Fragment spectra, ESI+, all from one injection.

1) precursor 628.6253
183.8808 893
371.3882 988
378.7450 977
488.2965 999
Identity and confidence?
Best ion formula, uncertain: C39H82NO4+. Some main peaks are unassigned, so the spectrum may be mixed.

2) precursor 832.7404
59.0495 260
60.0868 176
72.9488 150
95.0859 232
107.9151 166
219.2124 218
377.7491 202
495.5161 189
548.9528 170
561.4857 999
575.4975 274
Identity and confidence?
Composition C52H98NO6+; not identified further.

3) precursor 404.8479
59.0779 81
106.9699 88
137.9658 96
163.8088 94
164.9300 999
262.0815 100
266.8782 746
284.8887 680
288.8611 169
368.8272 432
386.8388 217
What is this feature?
Reads as inorganic or metal-containing ion.

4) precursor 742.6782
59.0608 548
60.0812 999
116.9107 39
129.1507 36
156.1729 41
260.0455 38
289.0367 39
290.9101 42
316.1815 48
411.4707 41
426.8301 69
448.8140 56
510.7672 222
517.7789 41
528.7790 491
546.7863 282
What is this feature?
Low-mass fragments fit 60.0812 C3H10N+, 59.0608 C2H7N2+.

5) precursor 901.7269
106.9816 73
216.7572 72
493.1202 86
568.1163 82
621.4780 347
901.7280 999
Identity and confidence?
Best ion formula, uncertain: C57H98NaO6+.

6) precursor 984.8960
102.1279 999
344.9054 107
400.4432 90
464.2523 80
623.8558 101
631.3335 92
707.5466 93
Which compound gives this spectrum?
Best ion formula, uncertain: C63H118NO6+.

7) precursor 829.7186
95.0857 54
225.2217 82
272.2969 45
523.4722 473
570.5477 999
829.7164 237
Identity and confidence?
Best ion formula, uncertain: C51H96NaO6+. What was isolated is the M+2 isotope of that ion.

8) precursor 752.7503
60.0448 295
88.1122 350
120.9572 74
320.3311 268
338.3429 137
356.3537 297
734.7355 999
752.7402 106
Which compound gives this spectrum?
Composition C48H98NO4+; not identified further. Likely class: Sphingolipids.
Peaks:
  356.3537: C22H46NO2+
  338.3429: C22H44NO+
  320.3311: C22H42N+
  88.1122: C5H14N+
  60.0448: C2H6NO+

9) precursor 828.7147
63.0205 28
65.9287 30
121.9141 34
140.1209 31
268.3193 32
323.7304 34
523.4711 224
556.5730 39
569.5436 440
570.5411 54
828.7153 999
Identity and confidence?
Best ion formula, uncertain: C53H95O6+. What was isolated is the M+1 isotope of that ion.

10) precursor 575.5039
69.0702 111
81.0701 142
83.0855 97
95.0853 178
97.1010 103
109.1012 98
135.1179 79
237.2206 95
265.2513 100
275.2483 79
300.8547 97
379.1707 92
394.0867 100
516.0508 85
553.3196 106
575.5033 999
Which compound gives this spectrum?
Best ion formula, uncertain: C37H67O4+.
Peaks:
  575.5033: precursor
  237.2206: C16H29O+
  135.1179: C10H15+
  109.1012: C8H13+
  97.1010: C7H13+
  95.0853: C7H11+
  83.0855: C6H11+
  81.0701: C6H9+
  69.0702: C5H9+

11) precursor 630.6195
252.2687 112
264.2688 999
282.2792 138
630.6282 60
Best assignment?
A weak lead: Cer 42:2;O2, C42H81NO3, [M+H-H2O]+.
Peaks:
  282.2792: C18H36NO+
  264.2688: C18H34N+
  252.2687: C17H34N+

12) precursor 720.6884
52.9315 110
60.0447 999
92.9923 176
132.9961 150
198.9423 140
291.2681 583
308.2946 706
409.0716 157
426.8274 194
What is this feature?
Candidate ion formulas, none certain: C46H90NO4+, score 0.75. If C46H90NO4+: fragments: 308.2946 C20H38NO+, 291.2681 C20H35O+, 60.0447 C2H6NO+.

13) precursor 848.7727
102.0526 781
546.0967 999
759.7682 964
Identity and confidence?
Best ion formula, uncertain: C53H102NO6+.

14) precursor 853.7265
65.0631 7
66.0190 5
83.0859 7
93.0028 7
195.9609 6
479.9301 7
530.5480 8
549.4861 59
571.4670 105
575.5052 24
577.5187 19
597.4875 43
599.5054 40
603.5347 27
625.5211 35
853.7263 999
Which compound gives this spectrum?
Composition C53H98NaO6+; not identified further. Likely class: Glycerolipids.
Peaks:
  853.7263: precursor
  599.5054: C39H67O4+
  597.4875: C37H66NaO4+
  575.5052: C37H67O4+
  83.0859: C6H11+

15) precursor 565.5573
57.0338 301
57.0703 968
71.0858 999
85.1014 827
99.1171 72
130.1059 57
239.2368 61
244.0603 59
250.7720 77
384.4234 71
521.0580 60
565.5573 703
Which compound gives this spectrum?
Best ion formula, uncertain: C37H73O3+. This ion alone may not settle the call.
Peaks:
  565.5573: precursor
  239.2368: C16H31O+
  99.1171: C7H15+
  85.1014: C6H13+
  71.0858: C5H11+
  57.0703: C4H9+
  57.0338: C3H5O+

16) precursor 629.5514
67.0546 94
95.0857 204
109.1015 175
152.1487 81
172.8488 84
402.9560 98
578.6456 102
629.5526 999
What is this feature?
Best ion formula, uncertain: C41H73O4+.
Peaks:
  629.5526: precursor
  109.1015: C8H13+
  95.0857: C7H11+
  67.0546: C5H7+

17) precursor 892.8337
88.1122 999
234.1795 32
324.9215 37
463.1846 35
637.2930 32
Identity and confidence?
Best ion formula, uncertain: C56H110NO6+.

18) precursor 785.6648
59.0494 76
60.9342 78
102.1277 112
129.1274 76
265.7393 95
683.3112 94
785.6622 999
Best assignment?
Composition C48H90NaO6+; not identified further. This ion alone may not settle the call.

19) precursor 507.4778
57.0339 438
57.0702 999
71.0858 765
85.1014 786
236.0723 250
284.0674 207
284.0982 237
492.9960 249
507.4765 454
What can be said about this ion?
Candidate ion formulas, none certain: C33H63O3+, score 0.76. Top candidate: [M+H]+ of C33H62O3. If C33H63O3+: peaks explained: 85.1014 C6H13+, 71.0858 C5H11+, 57.0702 C4H9+, 57.0339 C3H5O+.

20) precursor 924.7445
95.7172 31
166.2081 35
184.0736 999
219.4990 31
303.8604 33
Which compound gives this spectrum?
Likely the lipid PC 46:3 (C54H102NO8P, [M+H]+).
Peaks:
  184.0736: C5H15NO4P+

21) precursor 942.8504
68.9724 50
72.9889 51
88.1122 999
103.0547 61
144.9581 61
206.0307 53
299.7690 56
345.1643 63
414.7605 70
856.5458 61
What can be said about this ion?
Best ion formula, uncertain: C60H112NO6+. Likely class: Glycerolipids.
Peaks:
  103.0547: C8H7+

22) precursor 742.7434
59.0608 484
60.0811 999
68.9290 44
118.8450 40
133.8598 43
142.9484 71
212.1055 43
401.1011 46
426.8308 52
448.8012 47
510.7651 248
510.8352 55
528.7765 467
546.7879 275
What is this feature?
Low-mass fragments fit 60.0811 C3H10N+, 59.0608 C2H7N2+.

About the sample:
Organism: Homo sapiens
Mass spectrometer: Thermo Q Exactive Orbitrap
Strain: 22Rv1
Extract: butanol-methanol 1:1
Material: prostate cancer cells
Genotype: THEM6 knockout 2 (CRISPR)
This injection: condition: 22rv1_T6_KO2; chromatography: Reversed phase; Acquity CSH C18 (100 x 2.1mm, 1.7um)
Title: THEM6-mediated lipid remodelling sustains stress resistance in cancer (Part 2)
